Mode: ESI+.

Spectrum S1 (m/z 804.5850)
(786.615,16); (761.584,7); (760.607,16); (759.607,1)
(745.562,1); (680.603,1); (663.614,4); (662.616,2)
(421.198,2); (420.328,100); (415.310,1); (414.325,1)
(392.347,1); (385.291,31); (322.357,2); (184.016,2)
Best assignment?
Ion formula C47H83NO7P+; adduct and structure open. A better scan would help confirm this. tR 58.3 min.

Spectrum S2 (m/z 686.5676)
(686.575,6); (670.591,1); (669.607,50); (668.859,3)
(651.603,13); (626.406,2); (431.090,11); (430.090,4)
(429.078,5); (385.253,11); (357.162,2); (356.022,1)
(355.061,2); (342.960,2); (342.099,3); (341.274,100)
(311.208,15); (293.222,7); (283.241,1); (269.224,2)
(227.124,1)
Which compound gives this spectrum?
Tentative composition C43H76NO5+. tR 58.3 min.

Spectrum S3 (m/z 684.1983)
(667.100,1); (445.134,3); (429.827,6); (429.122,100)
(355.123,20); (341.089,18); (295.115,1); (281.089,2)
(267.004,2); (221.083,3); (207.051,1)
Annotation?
Reads as siloxane background ion. A better scan would help confirm this. (p = 0.93). tR 58.4 min.

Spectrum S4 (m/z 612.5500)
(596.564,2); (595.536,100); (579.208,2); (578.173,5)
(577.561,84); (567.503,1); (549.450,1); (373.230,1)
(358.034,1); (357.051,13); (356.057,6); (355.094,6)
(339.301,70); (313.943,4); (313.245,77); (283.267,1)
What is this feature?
Ion formula C37H74NO5+; adduct and structure open. A better scan would help confirm this. Some main peaks are unassigned, so the spectrum may be mixed. tR 58.5 min.

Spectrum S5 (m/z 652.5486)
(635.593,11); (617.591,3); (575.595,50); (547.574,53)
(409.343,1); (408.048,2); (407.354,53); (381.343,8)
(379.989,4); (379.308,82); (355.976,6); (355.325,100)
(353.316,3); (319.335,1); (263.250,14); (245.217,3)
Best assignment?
Ion formula C39H74NO6+; adduct and structure open. A better scan would help confirm this. tR 58.5 min.

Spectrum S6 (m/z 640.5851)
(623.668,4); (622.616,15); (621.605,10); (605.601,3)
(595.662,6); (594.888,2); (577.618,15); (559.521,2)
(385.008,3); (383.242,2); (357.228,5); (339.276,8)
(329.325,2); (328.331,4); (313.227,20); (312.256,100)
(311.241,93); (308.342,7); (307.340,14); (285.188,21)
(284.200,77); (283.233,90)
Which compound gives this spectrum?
Tentative composition C39H78NO5+. A better scan would help confirm this. tR 58.5 min.

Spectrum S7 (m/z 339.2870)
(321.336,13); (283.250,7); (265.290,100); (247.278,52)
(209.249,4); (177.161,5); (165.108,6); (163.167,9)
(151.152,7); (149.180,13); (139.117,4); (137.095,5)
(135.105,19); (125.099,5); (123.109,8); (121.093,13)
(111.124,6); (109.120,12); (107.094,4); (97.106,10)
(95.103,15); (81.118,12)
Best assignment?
Ion formula C21H39O3+; adduct and structure open. A better scan would help confirm this. Some main peaks are unassigned, so the spectrum may be mixed. tR 58.6 min.

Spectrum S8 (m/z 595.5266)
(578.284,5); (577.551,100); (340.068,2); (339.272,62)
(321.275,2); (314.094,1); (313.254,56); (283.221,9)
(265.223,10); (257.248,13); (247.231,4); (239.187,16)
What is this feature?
Tentative composition C37H71O5+. A better scan would help confirm this. Some main peaks are unassigned, so the spectrum may be mixed. tR 58.7 min.

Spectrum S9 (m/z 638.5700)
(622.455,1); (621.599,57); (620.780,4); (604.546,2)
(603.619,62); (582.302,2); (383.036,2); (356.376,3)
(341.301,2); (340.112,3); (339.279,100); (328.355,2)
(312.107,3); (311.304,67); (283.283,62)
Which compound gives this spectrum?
Tentative composition C39H76NO5+. A better scan would help confirm this. Some main peaks are unassigned, so the spectrum may be mixed. tR 58.7 min.

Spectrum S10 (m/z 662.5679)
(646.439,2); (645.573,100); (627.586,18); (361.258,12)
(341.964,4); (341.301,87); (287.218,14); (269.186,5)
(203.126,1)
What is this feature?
Ion formula C41H76NO5+; adduct and structure open. A better scan would help confirm this. Some main peaks are unassigned, so the spectrum may be mixed. tR 58.8 min.

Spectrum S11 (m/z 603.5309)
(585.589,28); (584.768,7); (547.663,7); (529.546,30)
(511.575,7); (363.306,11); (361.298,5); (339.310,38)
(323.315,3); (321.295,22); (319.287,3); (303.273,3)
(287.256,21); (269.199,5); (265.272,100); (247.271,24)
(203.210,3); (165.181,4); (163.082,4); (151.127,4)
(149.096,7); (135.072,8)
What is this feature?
Tentative composition C39H71O4+. Some main peaks are unassigned, so the spectrum may be mixed. tR 58.8 min.

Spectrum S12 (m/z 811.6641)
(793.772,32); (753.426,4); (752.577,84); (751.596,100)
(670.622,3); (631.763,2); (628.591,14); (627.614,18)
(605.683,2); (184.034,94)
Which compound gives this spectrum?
Tentative composition C47H92N2O6P+. A better scan would help confirm this. tR 58.9 min.

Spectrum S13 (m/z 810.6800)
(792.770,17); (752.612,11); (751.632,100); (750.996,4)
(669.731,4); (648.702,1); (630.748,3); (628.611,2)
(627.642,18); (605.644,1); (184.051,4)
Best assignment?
Likely the lipid HexCer 42:2;O2 (C48H91NO8, [M+H]+). A better scan would help confirm this. (p = 0.78). tR 58.9 min.
Annotated peaks: m/z 752.612 C45H84O8+•; m/z 751.632 C45H85NO7+•; m/z 627.642 C44H83O+

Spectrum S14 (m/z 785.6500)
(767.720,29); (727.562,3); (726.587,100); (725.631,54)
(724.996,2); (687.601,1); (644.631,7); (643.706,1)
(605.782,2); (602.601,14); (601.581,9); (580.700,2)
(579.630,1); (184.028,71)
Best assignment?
Tentatively the lipid SM 40:2;O2 (C45H89N2O6P, [M+H]+). A better scan would help confirm this. (p = 0.55). tR 58.9 min.
Annotated peaks: m/z 725.631 C43H86N2O4P+ loss of C2H4O2; m/z 644.631 C43H82NO2+; m/z 184.028 C8H9O3P+•

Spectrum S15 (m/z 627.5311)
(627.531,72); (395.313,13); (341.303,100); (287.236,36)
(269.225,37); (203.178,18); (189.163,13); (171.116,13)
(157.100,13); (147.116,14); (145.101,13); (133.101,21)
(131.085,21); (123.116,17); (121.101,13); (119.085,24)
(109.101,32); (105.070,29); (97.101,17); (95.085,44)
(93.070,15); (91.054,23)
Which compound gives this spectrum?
Tentative composition C41H71O4+. tR 58.9 min.
Annotated peaks: m/z 627.531 precursor; m/z 395.313 C24H43O4+; m/z 341.303 C21H41O3+; m/z 287.236 C20H31O+; m/z 269.225 C20H29+; m/z 203.178 C15H23+; m/z 189.163 C14H21+; m/z 171.116 C13H15+; m/z 157.100 C12H13+; m/z 147.116 C11H15+; m/z 145.101 C11H13+; m/z 133.101 C10H13+; m/z 131.085 C10H11+; m/z 123.116 C9H15+; m/z 121.101 C9H13+; m/z 119.085 C9H11+; m/z 109.101 C8H13+; m/z 105.070 C8H9+; m/z 97.101 C7H13+; m/z 95.085 C7H11+; m/z 93.070 C7H9+; m/z 91.054 C7H7+

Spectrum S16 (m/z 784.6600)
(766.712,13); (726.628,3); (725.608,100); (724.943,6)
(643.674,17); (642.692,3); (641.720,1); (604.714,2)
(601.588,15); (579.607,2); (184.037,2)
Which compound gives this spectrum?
Ion formula C46H90NO8+; adduct and structure open. A better scan would help confirm this. Some main peaks are unassigned, so the spectrum may be mixed. tR 59.0 min.

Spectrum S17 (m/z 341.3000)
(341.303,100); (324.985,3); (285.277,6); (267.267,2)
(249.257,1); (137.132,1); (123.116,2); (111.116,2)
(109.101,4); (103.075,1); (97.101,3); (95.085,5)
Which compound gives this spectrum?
Low-mass fragments fit 137.132 C10H17+, 123.116 C9H15+, 111.116 C8H15+, 109.101 C8H13+, 103.075 C5H11O2+, 97.101 C7H13+, 95.085 C7H11+. tR 59.1 min.

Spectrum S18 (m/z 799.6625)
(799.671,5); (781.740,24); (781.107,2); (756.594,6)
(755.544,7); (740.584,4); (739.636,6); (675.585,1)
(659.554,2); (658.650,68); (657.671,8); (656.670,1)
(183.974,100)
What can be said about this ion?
Tentative composition C46H92N2O6P+. A better scan would help confirm this. tR 59.1 min.

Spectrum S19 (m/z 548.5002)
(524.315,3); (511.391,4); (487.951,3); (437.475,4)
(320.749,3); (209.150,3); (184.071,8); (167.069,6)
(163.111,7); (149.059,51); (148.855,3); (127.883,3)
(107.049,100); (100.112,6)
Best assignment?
Likely Irganox 1076, CCCCCCCCCCCCCCCCCCOC(=O)CCc1cc(C(C)(C)C)c(O)c(C(C)(C)C)c1 or a close isomer (C35H62O3, [M+NH4]+). Class: Fatty Acyls. (p = 0.89). tR 59.2 min.
Candidates for C35H62O3 [M+NH4]+, with the chance of each: Irganox 1076, CCCCCCCCCCCCCCCCCCOC(=O)CCc1cc(C(C)(C)C)c(O)c(C(C)(C)C)c1: 0.39; none of these: 0.61
Annotated peaks: m/z 167.069 C9H11O3+; m/z 163.111 C11H15O+; m/z 149.059 C9H9O2+; m/z 107.049 C7H7O+

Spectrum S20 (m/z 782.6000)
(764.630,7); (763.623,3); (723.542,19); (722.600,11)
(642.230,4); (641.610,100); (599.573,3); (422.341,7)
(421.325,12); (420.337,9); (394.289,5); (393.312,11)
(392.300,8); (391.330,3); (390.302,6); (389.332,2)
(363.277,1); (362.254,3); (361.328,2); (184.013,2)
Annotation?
Tentatively the lipid PE 40:2 (C45H86NO8P, [M+H-H2O]+). A better scan would help confirm this. (p = 0.67). tR 59.2 min.
Annotated peaks: m/z 422.341 C29H44NO+

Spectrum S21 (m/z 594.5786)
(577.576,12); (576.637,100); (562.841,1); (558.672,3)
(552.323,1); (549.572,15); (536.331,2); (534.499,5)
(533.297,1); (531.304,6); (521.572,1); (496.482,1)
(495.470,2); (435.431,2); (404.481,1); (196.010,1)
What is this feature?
Tentative composition C38H76NO3+. A better scan would help confirm this. Some main peaks are unassigned, so the spectrum may be mixed. tR 59.2 min.

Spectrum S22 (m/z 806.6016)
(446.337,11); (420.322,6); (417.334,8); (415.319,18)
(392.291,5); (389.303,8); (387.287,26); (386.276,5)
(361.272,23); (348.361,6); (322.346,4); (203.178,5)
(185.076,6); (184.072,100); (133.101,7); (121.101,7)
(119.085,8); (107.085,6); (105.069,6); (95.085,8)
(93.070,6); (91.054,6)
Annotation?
Tentative composition C47H85NO7P+. (p = 0.69). tR 59.2 min.
Annotated peaks: m/z 446.337 C24H49NO4P+; m/z 417.334 C27H45O3+; m/z 415.319 C27H43O3+; m/z 392.291 C20H43NO4P+; m/z 389.303 C25H41O3+; m/z 387.287 C25H39O3+; m/z 361.272 C23H37O3+; m/z 348.361 C24H46N+; m/z 322.346 C22H44N+; m/z 203.178 C15H23+; m/z 184.072 C5H15NO4P+; m/z 133.101 C10H13+; m/z 121.101 C9H13+; m/z 119.085 C9H11+; m/z 107.085 C8H11+; m/z 105.069 C8H9+; m/z 95.085 C7H11+; m/z 93.070 C7H9+; m/z 91.054 C7H7+

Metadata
Organism or sample type: Mus musculus
Mass spectrometer: LTQ Orbitrap Velos
Method: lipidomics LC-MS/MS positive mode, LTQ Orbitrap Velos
Material: lung
Time: 1 days
Project: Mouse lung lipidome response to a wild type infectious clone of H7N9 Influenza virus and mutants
Tags: omics, lipidomics, H7N9
